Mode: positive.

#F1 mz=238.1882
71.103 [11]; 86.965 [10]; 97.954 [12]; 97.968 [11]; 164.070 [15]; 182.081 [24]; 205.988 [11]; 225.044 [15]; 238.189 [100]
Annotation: Tentative composition C15H25O2+. What was isolated is the M+1 isotope of that ion. The spectrum may be mixed. Observed at 3.0 min. CE 23.

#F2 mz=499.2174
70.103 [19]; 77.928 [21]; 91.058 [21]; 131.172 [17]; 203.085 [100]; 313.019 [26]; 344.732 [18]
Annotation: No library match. Formula candidates: C26H32FN4O3S+ (score 0.62, explains 53%); C24H35O11+ (score 0.37, explains 41%). If right, neutral C26H31FN4O3S, [M+H]+. Observed at 3.0 min. CE 23.

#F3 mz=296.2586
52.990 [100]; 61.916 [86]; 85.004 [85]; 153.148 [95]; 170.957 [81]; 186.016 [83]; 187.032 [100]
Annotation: The ion is C18H34NO2+. This scan alone may not settle the call. Some main peaks are unassigned, so the spectrum may be mixed. Observed at 3.0 min. CE 23.

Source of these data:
Species: Homo sapiens
MS platform: Thermo Orbitrap Exploris 240
Preparation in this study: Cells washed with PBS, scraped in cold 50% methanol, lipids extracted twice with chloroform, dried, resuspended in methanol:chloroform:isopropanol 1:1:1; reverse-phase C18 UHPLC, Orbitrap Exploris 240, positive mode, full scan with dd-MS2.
Treatment: HCMV infection (TB40/E-GFP)
Time: 72 hours post infection
Material: cultured fibroblast cells
Strain: HFF-hTERT fibroblasts
Sample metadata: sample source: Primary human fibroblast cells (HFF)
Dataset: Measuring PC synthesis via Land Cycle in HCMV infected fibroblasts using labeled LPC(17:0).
